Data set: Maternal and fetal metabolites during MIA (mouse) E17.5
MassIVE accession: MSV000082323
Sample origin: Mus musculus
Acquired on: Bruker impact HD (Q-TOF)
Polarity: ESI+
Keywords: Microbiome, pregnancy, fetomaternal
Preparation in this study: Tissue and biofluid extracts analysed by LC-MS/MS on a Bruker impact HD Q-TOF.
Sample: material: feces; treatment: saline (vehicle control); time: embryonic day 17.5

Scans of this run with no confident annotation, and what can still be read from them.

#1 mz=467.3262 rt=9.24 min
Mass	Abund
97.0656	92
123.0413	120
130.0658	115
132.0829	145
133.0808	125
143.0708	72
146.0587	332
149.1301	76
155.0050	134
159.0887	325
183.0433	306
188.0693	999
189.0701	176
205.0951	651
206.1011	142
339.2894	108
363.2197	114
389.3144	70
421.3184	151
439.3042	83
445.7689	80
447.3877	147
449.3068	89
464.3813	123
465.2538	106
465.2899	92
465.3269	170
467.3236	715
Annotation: Likely the lipid FA 18:2 amide of tryptophan (C29H42N2O3, [M+H]+).
Fragment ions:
- 146.0587 C9H8NO+
- 183.0433 C12H7O2+
- 188.0693 C11H10NO2+
- 339.2894 C21H39O3+ (loss of C8H4N2)
- 363.2197 C24H29NO2+•
- 421.3184 C28H41N2O+ (loss of CH2O2)
- 467.3236 C29H43N2O3+ (precursor)

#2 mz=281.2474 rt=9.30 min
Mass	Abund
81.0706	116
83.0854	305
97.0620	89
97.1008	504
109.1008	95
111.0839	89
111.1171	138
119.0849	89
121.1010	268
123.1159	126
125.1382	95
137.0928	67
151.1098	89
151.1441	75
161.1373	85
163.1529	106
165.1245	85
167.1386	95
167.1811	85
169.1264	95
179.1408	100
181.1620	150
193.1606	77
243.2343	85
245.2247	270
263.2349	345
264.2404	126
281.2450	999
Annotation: C18H33O2+; most likely C18H32O2 as [M+H]+. No structure assigned.

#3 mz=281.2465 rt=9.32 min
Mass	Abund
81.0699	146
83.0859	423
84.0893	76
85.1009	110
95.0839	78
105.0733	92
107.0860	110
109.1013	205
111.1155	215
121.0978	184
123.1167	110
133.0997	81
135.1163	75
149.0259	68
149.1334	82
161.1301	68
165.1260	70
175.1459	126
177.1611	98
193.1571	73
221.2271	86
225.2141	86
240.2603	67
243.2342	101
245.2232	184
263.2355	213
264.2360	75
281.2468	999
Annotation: Composition C18H33O2+; not identified further.

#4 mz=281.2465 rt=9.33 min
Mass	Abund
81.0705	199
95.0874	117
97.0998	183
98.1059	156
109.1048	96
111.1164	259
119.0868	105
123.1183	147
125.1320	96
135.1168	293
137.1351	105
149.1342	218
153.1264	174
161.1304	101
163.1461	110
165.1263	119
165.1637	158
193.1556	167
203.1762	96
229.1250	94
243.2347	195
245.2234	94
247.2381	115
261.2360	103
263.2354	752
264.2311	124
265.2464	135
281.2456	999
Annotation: Composition C18H33O2+; not identified further.

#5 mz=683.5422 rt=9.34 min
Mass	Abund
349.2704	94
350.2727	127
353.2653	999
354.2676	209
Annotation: Tentative composition C38H76NaO8+.
Fragment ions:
- 349.2704 C20H38NaO3+
- 353.2653 C19H38NaO4+

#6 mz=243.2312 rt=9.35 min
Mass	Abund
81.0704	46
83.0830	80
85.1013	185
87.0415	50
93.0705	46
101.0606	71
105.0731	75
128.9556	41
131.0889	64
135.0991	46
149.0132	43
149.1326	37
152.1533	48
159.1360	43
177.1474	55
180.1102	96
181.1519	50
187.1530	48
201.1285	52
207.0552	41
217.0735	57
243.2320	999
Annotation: C15H31O2+; most likely C15H30O2 as [M+H]+. No structure assigned.

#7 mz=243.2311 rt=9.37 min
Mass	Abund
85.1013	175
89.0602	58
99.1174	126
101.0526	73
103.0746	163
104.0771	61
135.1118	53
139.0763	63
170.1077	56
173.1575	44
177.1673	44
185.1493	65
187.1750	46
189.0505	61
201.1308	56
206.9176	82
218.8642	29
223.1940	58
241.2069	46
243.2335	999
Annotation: By mass alone: 85.1013 C6H13+. Formula: undetermined. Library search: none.

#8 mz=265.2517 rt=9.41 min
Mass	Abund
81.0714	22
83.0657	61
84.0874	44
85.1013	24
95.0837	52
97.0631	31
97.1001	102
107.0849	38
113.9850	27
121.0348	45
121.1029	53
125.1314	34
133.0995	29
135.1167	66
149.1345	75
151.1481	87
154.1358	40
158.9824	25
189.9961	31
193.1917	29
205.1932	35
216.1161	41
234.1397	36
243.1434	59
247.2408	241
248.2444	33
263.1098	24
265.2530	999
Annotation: Tentatively the lipid FA 18:1 (C18H34O2, [M+H-H2O]+).

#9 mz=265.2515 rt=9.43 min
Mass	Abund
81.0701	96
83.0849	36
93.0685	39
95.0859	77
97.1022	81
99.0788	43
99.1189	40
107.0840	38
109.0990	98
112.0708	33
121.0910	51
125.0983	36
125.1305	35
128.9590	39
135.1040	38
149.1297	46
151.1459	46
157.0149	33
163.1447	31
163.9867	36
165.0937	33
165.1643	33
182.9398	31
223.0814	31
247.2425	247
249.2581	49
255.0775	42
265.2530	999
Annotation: Composition C18H33O+; not identified further.

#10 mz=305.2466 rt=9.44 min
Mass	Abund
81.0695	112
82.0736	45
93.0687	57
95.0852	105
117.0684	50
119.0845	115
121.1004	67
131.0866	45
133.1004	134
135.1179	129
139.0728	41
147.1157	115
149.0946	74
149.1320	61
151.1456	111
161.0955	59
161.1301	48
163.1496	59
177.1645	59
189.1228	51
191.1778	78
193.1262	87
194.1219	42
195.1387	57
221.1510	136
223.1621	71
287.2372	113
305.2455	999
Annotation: Composition C20H33O2+; not identified further.

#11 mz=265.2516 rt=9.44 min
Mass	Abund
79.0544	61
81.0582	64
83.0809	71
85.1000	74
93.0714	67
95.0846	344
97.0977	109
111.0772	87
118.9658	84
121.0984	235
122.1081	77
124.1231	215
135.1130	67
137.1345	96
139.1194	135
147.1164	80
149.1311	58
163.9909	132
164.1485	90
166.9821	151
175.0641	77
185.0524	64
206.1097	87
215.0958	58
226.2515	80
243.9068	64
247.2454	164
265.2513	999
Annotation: Composition C18H33O+; not identified further.

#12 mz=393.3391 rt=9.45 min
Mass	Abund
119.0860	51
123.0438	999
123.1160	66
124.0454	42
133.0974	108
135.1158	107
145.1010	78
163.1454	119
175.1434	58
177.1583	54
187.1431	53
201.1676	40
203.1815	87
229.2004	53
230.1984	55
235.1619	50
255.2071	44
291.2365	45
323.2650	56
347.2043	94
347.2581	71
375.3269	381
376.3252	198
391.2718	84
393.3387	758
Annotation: Neutral losses: H2O to 375.3269. By mass alone: 145.1010 C11H13+, 135.1158 C10H15+, 123.1160 C9H15+, 123.0438 C7H7O2+. Formula: undetermined. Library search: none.

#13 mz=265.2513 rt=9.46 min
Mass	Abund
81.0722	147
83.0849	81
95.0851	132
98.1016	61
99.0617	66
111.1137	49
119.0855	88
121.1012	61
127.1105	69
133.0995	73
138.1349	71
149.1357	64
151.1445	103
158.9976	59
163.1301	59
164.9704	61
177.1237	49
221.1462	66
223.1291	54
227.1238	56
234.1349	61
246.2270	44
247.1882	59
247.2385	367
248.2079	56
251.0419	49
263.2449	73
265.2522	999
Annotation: Tentative composition C18H33O+.

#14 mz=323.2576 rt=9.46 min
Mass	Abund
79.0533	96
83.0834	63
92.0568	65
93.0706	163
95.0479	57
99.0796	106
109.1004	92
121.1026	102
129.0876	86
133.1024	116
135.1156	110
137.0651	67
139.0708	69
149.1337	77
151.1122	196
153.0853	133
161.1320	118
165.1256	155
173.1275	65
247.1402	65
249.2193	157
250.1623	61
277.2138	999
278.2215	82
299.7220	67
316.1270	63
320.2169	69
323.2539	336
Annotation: C20H35O3+; most likely C20H34O3 as [M+H]+. No structure assigned.
Fragment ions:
- 79.0533 C6H7+
- 95.0479 C6H7O+
- 99.0796 C6H11O+
- 109.1004 C8H13+
- 135.1156 C10H15+ (loss of C10H20O3)
- 161.1320 C12H17+ (loss of C8H18O3)
- 249.2193 C17H29O+ (loss of C3H6O2)
- 277.2138 C18H29O2+ (loss of C2H6O)
- 323.2539 C20H35O3+ (precursor)

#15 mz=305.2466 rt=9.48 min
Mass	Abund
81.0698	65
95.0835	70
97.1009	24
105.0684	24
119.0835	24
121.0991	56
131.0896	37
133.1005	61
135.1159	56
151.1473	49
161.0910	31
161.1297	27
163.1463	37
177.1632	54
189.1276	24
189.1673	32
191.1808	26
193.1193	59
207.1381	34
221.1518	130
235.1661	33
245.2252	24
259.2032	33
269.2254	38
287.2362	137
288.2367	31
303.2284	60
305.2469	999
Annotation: Composition C20H33O2+; not identified further.

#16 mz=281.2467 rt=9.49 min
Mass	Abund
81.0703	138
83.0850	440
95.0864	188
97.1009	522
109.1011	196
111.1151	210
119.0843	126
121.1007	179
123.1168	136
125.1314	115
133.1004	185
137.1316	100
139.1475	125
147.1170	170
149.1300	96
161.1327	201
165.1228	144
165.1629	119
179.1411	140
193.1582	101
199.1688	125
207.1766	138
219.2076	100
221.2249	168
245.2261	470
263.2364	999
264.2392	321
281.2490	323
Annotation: C18H33O2+; most likely C18H32O2 as [M+H]+. No structure assigned.
Fragment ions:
- 81.0703 C6H9+
- 83.0850 C6H11+ (loss of C12H22O2)
- 97.1009 C7H13+ (loss of C11H20O2)
- 109.1011 C8H13+ (loss of C10H20O2)
- 119.0843 C9H11+ (loss of C9H22O2)
- 121.1007 C9H13+ (loss of C9H20O2)
- 123.1168 C9H15+ (loss of C9H18O2)
- 125.1314 C9H17+ (loss of C9H16O2)
- 133.1004 C10H13+ (loss of C8H20O2)
- 137.1316 C10H17+ (loss of C8H16O2)
- 139.1475 C10H19+ (loss of C8H14O2)
- 147.1170 C11H15+ (loss of C7H18O2)
- 165.1629 C12H21+ (loss of C6H12O2)
- 193.1582 C13H21O+ (loss of C5H12O)
- 199.1688 C12H23O2+ (loss of C6H10)
- 221.2249 C16H29+ (loss of C2H4O2)
- 245.2261 C18H29+ (loss of 2 H2O)
- 263.2364 C18H31O+ (loss of H2O)
- 281.2490 C18H33O2+ (precursor)

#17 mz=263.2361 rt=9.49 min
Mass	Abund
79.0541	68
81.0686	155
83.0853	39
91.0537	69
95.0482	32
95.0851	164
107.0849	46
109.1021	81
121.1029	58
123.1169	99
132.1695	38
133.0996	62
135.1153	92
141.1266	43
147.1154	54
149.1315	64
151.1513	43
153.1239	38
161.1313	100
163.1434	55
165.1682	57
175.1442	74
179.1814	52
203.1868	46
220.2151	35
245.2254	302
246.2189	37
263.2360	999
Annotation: Composition C18H31O+; not identified further. This scan alone may not settle the call.
Fragment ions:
- 79.0541 C6H7+ (loss of C12H24O)
- 83.0853 C6H11+ (loss of C12H20O)
- 91.0537 C7H7+ (loss of C11H24O)
- 95.0482 C6H7O+ (loss of C12H24)
- 95.0851 C7H11+ (loss of C11H20O)
- 107.0849 C8H11+ (loss of C10H20O)
- 123.1169 C9H15+ (loss of C9H16O)
- 135.1153 C10H15+ (loss of C8H16O)
- 141.1266 C9H17O+ (loss of C9H14)
- 147.1154 C11H15+ (loss of C7H16O)
- 149.1315 C11H17+ (loss of C7H14O)
- 161.1313 C12H17+ (loss of C6H14O)
- 245.2254 C18H29+ (loss of H2O)
- 263.2360 C18H31O+ (precursor)

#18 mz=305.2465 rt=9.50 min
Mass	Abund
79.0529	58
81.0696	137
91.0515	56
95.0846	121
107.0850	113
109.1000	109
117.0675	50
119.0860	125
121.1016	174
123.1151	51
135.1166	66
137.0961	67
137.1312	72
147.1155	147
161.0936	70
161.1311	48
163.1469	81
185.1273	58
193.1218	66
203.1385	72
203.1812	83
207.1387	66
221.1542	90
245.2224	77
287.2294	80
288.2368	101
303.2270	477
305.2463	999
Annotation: Composition C20H33O2+; not identified further.

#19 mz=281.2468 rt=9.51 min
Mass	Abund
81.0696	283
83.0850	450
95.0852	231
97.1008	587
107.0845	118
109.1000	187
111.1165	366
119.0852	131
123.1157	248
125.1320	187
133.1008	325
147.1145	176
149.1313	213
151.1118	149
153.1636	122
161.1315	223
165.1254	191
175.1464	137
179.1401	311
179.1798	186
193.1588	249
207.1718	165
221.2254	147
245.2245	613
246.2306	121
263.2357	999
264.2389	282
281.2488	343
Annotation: C18H33O2+; most likely C18H32O2 as [M+H]+. No structure assigned.
Fragment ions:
- 81.0696 C6H9+
- 83.0850 C6H11+ (loss of C12H22O2)
- 95.0852 C7H11+ (loss of C11H22O2)
- 97.1008 C7H13+ (loss of C11H20O2)
- 107.0845 C8H11+ (loss of C10H22O2)
- 109.1000 C8H13+ (loss of C10H20O2)
- 111.1165 C8H15+ (loss of C10H18O2)
- 119.0852 C9H11+ (loss of C9H22O2)
- 123.1157 C9H15+ (loss of C9H18O2)
- 125.1320 C9H17+ (loss of C9H16O2)
- 133.1008 C10H13+ (loss of C8H20O2)
- 149.1313 C11H17+ (loss of C7H16O2)
- 151.1118 C10H15O+ (loss of C8H18O)
- 153.1636 C11H21+ (loss of C7H12O2)
- 193.1588 C13H21O+ (loss of C5H12O)
- 221.2254 C16H29+ (loss of C2H4O2)
- 245.2245 C18H29+ (loss of 2 H2O)
- 263.2357 C18H31O+ (loss of H2O)
- 281.2488 C18H33O2+ (precursor)
